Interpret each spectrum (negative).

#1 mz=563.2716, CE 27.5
59.0139 62 C2H3O2-
71.0139 47 C3H3O2-
73.0295 18 C3H5O2-
83.0139 10 C4H3O2-
85.0296 26 C4H5O2-
89.0245 17 C3H5O3-
99.0087 7 C4H3O3-
101.0244 48 C4H5O3-
113.0245 24 C5H5O3-
131.0351 6 C5H7O4-
161.0457 14 C6H9O5-
209.1553 6 C13H21O2-
371.2078 100 C19H31O7-
503.2508 39 C24H39O11- loss of C2H4O2
[M+CH3COO]- of C24H40O11; a weak lead is CC1=C(CCC(C)OC2OC(COC3OCC(O)C(O)C3O)C(O)C(O)C2O)C(C)(C)CC(=O)C1 or something close to it. Confidence 0.56.
Candidates for C24H40O11 [M+CH3COO]-, with the chance of each: CC1=C(CCC(C)OC2OC(COC3OCC(O)C(O)C3O)C(O)C(O)C2O)C(C)(C)CC(=O)C1 (11%); none of these (89%)

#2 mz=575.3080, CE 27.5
59.0138 100 C2H3O2-
71.0138 64 C3H3O2-
73.0294 20 C3H5O2-
83.0138 10 C4H3O2-
85.0295 30 C4H5O2-
89.0244 16 C3H5O3-
99.0087 8 C4H3O3-
101.0244 40 C4H5O3-
113.0247 26 C5H5O3-
131.0351 29 C5H7O4-
159.0298 6 C6H7O5-
161.0456 25 C6H9O5-
383.2445 70 C21H35O6-
515.2867 53 C26H43O10- loss of C2H4O2
C28H47O12-; most likely C26H44O10 as [M+CH3COO]-. No structure assigned. Likely class: Prenol lipids. Confidence 0.87.

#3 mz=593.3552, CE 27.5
55.0189 11 C3H3O-
57.0345 8 C3H5O-
59.0138 97 C2H3O2-
71.0138 59 C3H3O2-
73.0295 19 C3H5O2-
83.0140 11 C4H3O2-
85.0294 35 C4H5O2-
89.0245 10 C3H5O3-
99.0088 8 C4H3O3-
101.0243 41 C4H5O3-
113.0244 32 C5H5O3-
161.0457 20 C6H9O5-
371.2806 71 C21H39O5-
533.3340 100 C27H49O10- loss of C2H4O2
Tentative composition C29H53O12-. Confidence 0.63.

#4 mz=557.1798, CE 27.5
59.0139 63 C2H3O2-
124.1666 45
283.9380 43
289.9788 52
329.1396 100 C19H21O5-
516.6617 51
Tentative composition C26H34ClO11-. Confidence 0.69.

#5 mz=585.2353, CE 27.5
121.0295 7 C7H5O2-
122.0375 12 C7H6O2-•
149.0246 38 C8H5O3-
150.0325 100 C8H6O3-•
164.0482 7
165.0559 73 C9H9O3-
195.0666 29 C10H11O4-
328.1322 9
329.1036 6 C18H17O6-
341.1036 7 C19H17O6-
344.1274 8
359.1506 12 C20H23O6-
371.1506 9 C21H23O6-
537.2144 28 C30H33O9- loss of CH4O2
[M-H]- of C31H38O11; a weak lead is COc1cc(C(O)C(CO)Oc2c(OC)cc(C3Oc4c(OC)cc(CCCO)cc4C3CO)cc2OC)ccc1O or something close to it. Confidence 0.51.
Candidates for C31H38O11 [M-H]-, with the chance of each: COc1cc(C(O)C(CO)Oc2c(OC)cc(C3Oc4c(OC)cc(CCCO)cc4C3CO)cc2OC)ccc1O (28%); none of these (72%)

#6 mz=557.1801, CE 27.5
59.0140 55 C2H3O2-
61.9885 14
71.0140 13 C3H3O2-
89.0246 52 C3H5O3-
96.9599 15
111.0816 17 C7H11O-
119.0349 14 C4H7O4-
135.0453 100 C8H7O2-
283.0974 23 C17H15O4-
311.0923 82
326.1167 56 C19H18O5-•
341.1382 76 C14H26ClO7-
359.1142 38 C19H19O7-
521.2048 43 C26H33O11- loss of HCl
Tentative composition C26H34ClO11-. Confidence 0.85.

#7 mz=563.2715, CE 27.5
57.0346 5 C3H5O-
59.0138 100 C2H3O2-
71.0138 47 C3H3O2-
73.0294 12 C3H5O2-
83.0137 7 C4H3O2-
85.0295 23 C4H5O2-
89.0244 29 C3H5O3-
101.0244 38 C4H5O3-
113.0246 24 C5H5O3-
119.0350 10 C4H7O4-
131.0350 25 C5H7O4-
161.0454 13 C6H9O5-
371.2082 80 C19H31O7-
503.2507 38 C24H39O11- loss of C2H4O2
[M+CH3COO]- of C24H40O11; a weak lead is CC1=C(CCC(C)OC2OC(COC3OCC(O)C(O)C3O)C(O)C(O)C2O)C(C)(C)CC(=O)C1 or something close to it. Confidence 0.56.
Candidates for C24H40O11 [M+CH3COO]-, with the chance of each: CC1=C(CCC(C)OC2OC(COC3OCC(O)C(O)C3O)C(O)C(O)C2O)C(C)(C)CC(=O)C1 (11%); none of these (89%)

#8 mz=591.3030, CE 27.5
59.0139 87 C2H3O2-
71.0138 64 C3H3O2-
73.0294 21 C3H5O2-
83.0140 14 C4H3O2-
85.0295 38 C4H5O2-
89.0244 13 C3H5O3-
95.0138 8 C5H3O2-
99.0086 12 C4H3O3-
101.0244 54 C4H5O3-
113.0245 32 C5H5O3-
131.0350 25 C5H7O4-
161.0455 32 C6H9O5-
399.2391 100 C21H35O7-
531.2819 59 C26H43O11- loss of C2H4O2
C28H47O13-; most likely C26H44O11 as [M+CH3COO]-. No structure assigned. Confidence 0.81.

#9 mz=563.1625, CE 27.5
59.0138 20 C2H3O2-
71.0138 23 C3H3O2-
87.0088 36 C3H3O3-
96.9601 38
179.0355 24 C9H7O4-
179.0706 18
191.0352 24 C10H7O4-
194.0586 28 C10H10O4-•
209.0822 30 C11H13O4-
262.0479 26 C13H10O6-•
277.0718 80 C14H13O6-
337.0931 28 C16H17O8-
487.1469 32 C21H27O13- loss of C2H4O3
563.1625 100 C23H31O16- precursor
Tentative composition C23H31O16-. Confidence 0.83.

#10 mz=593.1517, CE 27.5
151.0038 4
163.0039 5
185.0607 4 C12H9O2-
187.0398 5 C11H7O3-
211.0404 5 C13H7O3-
227.0352 50 C13H7O4-
229.0506 20 C13H9O4-
239.0347 4
255.0301 83
256.0370 5
257.0458 9 C14H9O5-
284.0329 85 C15H8O6-•
285.0407 100 C15H9O6-
593.1523 74 C27H29O15- precursor
[M-H]- of C27H30O15; a weak lead is kaempferol-3-O-rutinoside, CC1OC(OCC2OC(Oc3c(-c4ccc(O)cc4)oc4cc(O)cc(O)c4c3=O)C(O)C(O)C2O)C(O)C(O)C1O or something close to it. Likely class: Flavonoids. Confidence 0.67.
Candidates for C27H30O15 [M-H]-, with the chance of each: kaempferol-3-O-rutinoside, CC1OC(OCC2OC(Oc3c(-c4ccc(O)cc4)oc4cc(O)cc(O)c4c3=O)C(O)C(O)C2O)C(O)C(O)C1O (67%); Kaempferol-3-O-glucoside-3''-rhamnoside, CC1OC(OC2C(O)C(CO)OC(Oc3c(-c4ccc(O)cc4)oc4cc(O)cc(O)c4c3=O)C2O)C(O)C(O)C1O (3%); Kaempferol-7-O-neohesperidoside, CC1OC(OC2C(Oc3c(-c4ccc(O)cc4)oc4cc(O)cc(O)c4c3=O)OC(CO)C(O)C2O)C(O)C(O)C1O (3%); none of these (27%)

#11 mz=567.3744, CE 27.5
57.0346 12 C3H5O-
59.0139 100 C2H3O2-
61.9883 16
71.0138 44 C3H3O2-
73.0295 10 C3H5O2-
83.0139 8 C4H3O2-
85.0295 19 C4H5O2-
89.0244 10 C3H5O3-
101.0244 29 C4H5O3-
113.0245 14 C5H5O3-
161.0455 7 C6H9O5-
167.1075 18 C10H15O2-
345.3013 34 C20H41O4-
507.3547 69 C26H51O9- loss of C2H4O2
Tentative composition C28H55O11-. Confidence 0.82.

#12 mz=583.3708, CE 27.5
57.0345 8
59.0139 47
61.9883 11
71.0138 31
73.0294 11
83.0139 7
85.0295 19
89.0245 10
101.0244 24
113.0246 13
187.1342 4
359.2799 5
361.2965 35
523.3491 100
Losses from the precursor: C2H4O2 to 523.3491. Tentative formulas, best first: C29H51N4O8- (score 0.57, explains 100%); C28H55O12- (score 0.42, explains 95%). Assuming C29H51N4O8-: fragment formulas: 523.3491 C27H47N4O6-, 361.2965 C20H41O5-, 359.2799 C20H39O5-, 187.1342 C10H19O3-, 113.0246 C5H5O3-, 101.0244 C4H5O3-, 89.0245 C3H5O3-, 85.0295 C4H5O2-, 83.0139 C4H3O2-, 73.0294 C3H5O2-, 71.0138 C3H3O2-, 59.0139 C2H3O2-, 57.0345 C3H5O-. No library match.

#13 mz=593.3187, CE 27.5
59.0138 100 C2H3O2-
71.0138 50 C3H3O2-
73.0296 13 C3H5O2-
85.0295 20 C4H5O2-
89.0244 36 C3H5O3-
101.0244 37 C4H5O3-
113.0245 21 C5H5O3-
119.0348 10 C4H7O4-
131.0348 13 C5H7O4-
149.0454 9 C5H9O5-
161.0458 13 C6H9O5-
191.0561 8 C7H11O6-
401.2549 38 C21H37O7-
533.3013 32
C28H49O13-; most likely C26H46O11 as [M+CH3COO]-. No structure assigned. Confidence 0.77.
Candidates for C26H46O11 [M+CH3COO]-, with the chance of each: CC1(O)CCCC2(C)CCC(C(C)(C)OC3OC(COC4OCC(O)(CO)C4O)C(O)C(O)C3O)CC12 (7%); CC(C)(O)C1CCC2(C)CCCC(C)(OC3OC(COC4OCC(O)C(O)C4O)C(O)C(O)C3O)C2C1 (in silico) (3%); none of these (90%)

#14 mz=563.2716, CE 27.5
59.0139 100 C2H3O2-
71.0138 44 C3H3O2-
73.0295 15 C3H5O2-
83.0138 8 C4H3O2-
85.0295 24 C4H5O2-
89.0245 31 C3H5O3-
99.0088 5 C4H3O3-
101.0244 35 C4H5O3-
113.0246 21 C5H5O3-
119.0348 10 C4H7O4-
131.0351 20 C5H7O4-
161.0457 15 C6H9O5-
371.2080 73 C19H31O7-
503.2511 52 C24H39O11- loss of C2H4O2
[M+CH3COO]- of C24H40O11; a weak lead is CC1=C(CCC(C)OC2OC(COC3OCC(O)C(O)C3O)C(O)C(O)C2O)C(C)(C)CC(=O)C1 or something close to it. Confidence 0.56.
Candidates for C24H40O11 [M+CH3COO]-, with the chance of each: CC1=C(CCC(C)OC2OC(COC3OCC(O)C(O)C3O)C(O)C(O)C2O)C(C)(C)CC(=O)C1 (11%); none of these (89%)

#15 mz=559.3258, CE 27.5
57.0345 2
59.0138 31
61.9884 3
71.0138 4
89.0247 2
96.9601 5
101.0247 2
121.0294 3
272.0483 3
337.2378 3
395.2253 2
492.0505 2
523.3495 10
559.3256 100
Losses from the precursor: HCl to 523.3495. Small ions: 101.0247 C4H5O3-, 89.0247 C3H5O3-, 71.0138 C3H3O2-, 59.0138 C2H3O2-, 57.0345 C3H5O-. No formula scored well. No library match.

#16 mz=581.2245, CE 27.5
59.0139 100 C2H3O2-
116.9287 2
121.0293 2
269.0823 14 C16H13O4-
283.0982 5 C17H15O4-
299.0931 9 C17H15O5-
311.0932 13 C18H15O5-
314.1165 18 C18H18O5-•
326.1161 11 C19H18O5-•
329.1400 48 C19H21O5-
341.1397 25 C20H21O5-
Tentative composition C28H37O13-. Confidence 0.83.

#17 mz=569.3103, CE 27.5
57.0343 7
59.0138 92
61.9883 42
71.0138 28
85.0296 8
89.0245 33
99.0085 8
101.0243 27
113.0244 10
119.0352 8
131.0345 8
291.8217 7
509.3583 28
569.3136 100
Small ions: 119.0352 C4H7O4-, 113.0244 C5H5O3-, 101.0243 C4H5O3-, 99.0085 C4H3O3-, 89.0245 C3H5O3-, 85.0296 C4H5O2-, 71.0138 C3H3O2-, 59.0138 C2H3O2-, 57.0343 C3H5O-. Possible markers: 89.0245 (lactate). No formula scored well. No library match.

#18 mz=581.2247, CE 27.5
67.0189 4 C4H3O-
72.9930 3
83.0503 4 C5H7O-
85.0295 6 C4H5O2-
87.0088 7 C3H3O3-
93.0345 27 C6H5O-
97.0296 2
111.0453 5 C6H7O2-
119.0503 10 C8H7O-
163.0402 9 C9H7O3-
173.0456 14 C7H9O5-
191.0563 100 C7H11O6-
243.1238 27 C12H19O5-
337.0936 25 C16H17O8-
Tentative composition C28H37O13-. Confidence 0.61.

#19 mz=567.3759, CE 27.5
57.0346 7 C3H5O-
59.0139 93 C2H3O2-
71.0139 30 C3H3O2-
73.0295 9 C3H5O2-
83.0139 8 C4H3O2-
85.0295 20 C4H5O2-
88.9881 6 C2HO4-
89.0244 7 C3H5O3-
101.0244 30 C4H5O3-
113.0246 14 C5H5O3-
161.0448 7
265.1444 7 C15H21O4-
345.3010 9 C20H41O4-
507.3547 100 C26H51O9- loss of C2H4O2
Tentative composition C28H55O11-. Confidence 0.82.

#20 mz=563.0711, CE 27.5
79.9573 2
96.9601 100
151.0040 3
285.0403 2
Reads as inorganic or metal-containing ion. Confidence 0.80.

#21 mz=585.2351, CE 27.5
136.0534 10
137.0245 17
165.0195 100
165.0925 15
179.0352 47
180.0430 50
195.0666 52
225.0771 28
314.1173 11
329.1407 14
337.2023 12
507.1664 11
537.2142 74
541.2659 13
Tentative formulas, best first: C31H37O11- (score 0.69, explains 93%); C32H33N4O7- (score 0.29, explains 92%). The first would be C31H38O11 as [M-H]-. Assuming C31H37O11-: assigned ions: 537.2142 C30H33O9-, 507.1664 C28H27O9-, 337.2023 C19H29O5-, 329.1407 C19H21O5-, 225.0771 C11H13O5-, 195.0666 C10H11O4-, 179.0352 C9H7O4-, 165.0925 C10H13O2-, 165.0195 C8H5O4-, 137.0245 C7H5O3-. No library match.

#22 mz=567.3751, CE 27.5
57.0345 8 C3H5O-
59.0138 100 C2H3O2-
71.0138 38 C3H3O2-
73.0294 5 C3H5O2-
85.0294 12 C4H5O2-
89.0244 39 C3H5O3-
101.0244 22 C4H5O3-
113.0244 15 C5H5O3-
119.0350 17 C4H7O4-
143.0346 3
161.0459 6 C6H9O5-
179.0563 11 C6H11O6-
345.3011 26 C20H41O4-
507.3542 50 C26H51O9- loss of C2H4O2
C28H55O11-; most likely C26H52O9 as [M+CH3COO]-. No structure assigned. Confidence 0.80.
Candidates for C26H52O9 [M+CH3COO]-, with the chance of each: CCCCCCCCCCCCCCOCCOCCOCCOC1OC(CO)C(O)C(O)C1O (in silico) (10%); none of these (90%)

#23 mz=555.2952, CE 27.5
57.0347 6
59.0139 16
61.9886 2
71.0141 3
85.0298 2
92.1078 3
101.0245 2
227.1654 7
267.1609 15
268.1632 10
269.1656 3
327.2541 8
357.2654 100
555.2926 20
Small ions: 59.0139 C2H3O2-, 57.0347 C3H5O-. No formula scored well. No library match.

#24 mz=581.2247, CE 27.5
59.0138 100 C2H3O2-
71.0139 6 C3H3O2-
89.0245 2
101.0242 2
113.0247 2
116.9286 4
269.0826 4 C16H13O4-
311.0933 2
314.1157 4
329.1382 10
341.1400 5 C20H21O5-
359.1510 8 C20H23O6-
371.1502 5 C21H23O6-
Tentative composition C28H37O13-. Confidence 0.83.

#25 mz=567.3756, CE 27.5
57.0347 3
59.0139 100 C2H3O2-
71.0138 35 C3H3O2-
73.0295 7 C3H5O2-
83.0141 3
85.0295 15 C4H5O2-
89.0244 23 C3H5O3-
101.0245 23 C4H5O3-
113.0245 15 C5H5O3-
119.0351 7 C4H7O4-
161.0456 10 C6H9O5-
179.0562 4
345.3011 9 C20H41O4-
507.3549 80 C26H51O9- loss of C2H4O2
C28H55O11-; most likely C26H52O9 as [M+CH3COO]-. No structure assigned. Confidence 0.82.
Candidates for C26H52O9 [M+CH3COO]-, with the chance of each: CCCCCCCCCCCCCCOCCOCCOCCOC1OC(CO)C(O)C(O)C1O (in silico) (10%); none of these (90%)

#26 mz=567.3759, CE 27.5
59.0139 100 C2H3O2-
61.9884 7
71.0138 34 C3H3O2-
73.0295 11 C3H5O2-
83.0138 7 C4H3O2-
85.0296 20 C4H5O2-
89.0244 20 C3H5O3-
101.0244 27 C4H5O3-
113.0246 15 C5H5O3-
131.0352 6 C5H7O4-
161.0456 9 C6H9O5-
267.1599 8 C15H23O4-
375.1822 18
507.3532 51 C26H51O9- loss of C2H4O2
C28H55O11-; most likely C26H52O9 as [M+CH3COO]-. No structure assigned. Confidence 0.80.
Candidates for C26H52O9 [M+CH3COO]-, with the chance of each: CCCCCCCCCCCCCCOCCOCCOCCOC1OC(CO)C(O)C(O)C1O (in silico) (10%); none of these (90%)

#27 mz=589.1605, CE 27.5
59.0138 3
78.9590 4
79.9574 2
96.9601 100 HO4S-
C25H33O14S-; most likely C25H34O14S as [M-H]-. No structure assigned. Confidence 0.82.

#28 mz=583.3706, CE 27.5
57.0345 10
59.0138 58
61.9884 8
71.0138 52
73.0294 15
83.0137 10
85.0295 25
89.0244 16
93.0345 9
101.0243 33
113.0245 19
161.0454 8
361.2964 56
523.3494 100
Losses from the precursor: C2H4O2 to 523.3494. Tentative formulas, best first: C29H51N4O8- (score 0.69, explains 100%). The first would be C29H52N4O8 as [M-H]-. Assuming C29H51N4O8-: fragments: 523.3494 C27H47N4O6-, 361.2964 C20H41O5-, 161.0454 C6H9O5-, 113.0245 C5H5O3-, 101.0243 C4H5O3-, 93.0345 C6H5O-, 89.0244 C3H5O3-, 85.0295 C4H5O2-, 83.0137 C4H3O2-, 73.0294 C3H5O2-, 71.0138 C3H3O2-, 59.0138 C2H3O2-, 57.0345 C3H5O-. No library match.

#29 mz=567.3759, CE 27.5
59.0138 100 C2H3O2-
61.9883 9
71.0138 36 C3H3O2-
73.0294 11 C3H5O2-
85.0295 16 C4H5O2-
89.0244 20 C3H5O3-
101.0244 26 C4H5O3-
113.0246 14 C5H5O3-
119.0348 10 C4H7O4-
161.0455 9 C6H9O5-
267.1605 8 C15H23O4-
345.3009 6 C20H41O4-
375.1819 15
507.3530 52 C26H51O9- loss of C2H4O2
C28H55O11-; most likely C26H52O9 as [M+CH3COO]-. No structure assigned. Confidence 0.80.
Candidates for C26H52O9 [M+CH3COO]-, with the chance of each: CCCCCCCCCCCCCCOCCOCCOCCOC1OC(CO)C(O)C(O)C1O (in silico) (10%); none of these (90%)

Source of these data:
Organism listed for the study: Illicium henryi
MS platform: Q Exactive
Data set: Reference metabolome of Illicium henryi, several tissues, redundant spectra removed
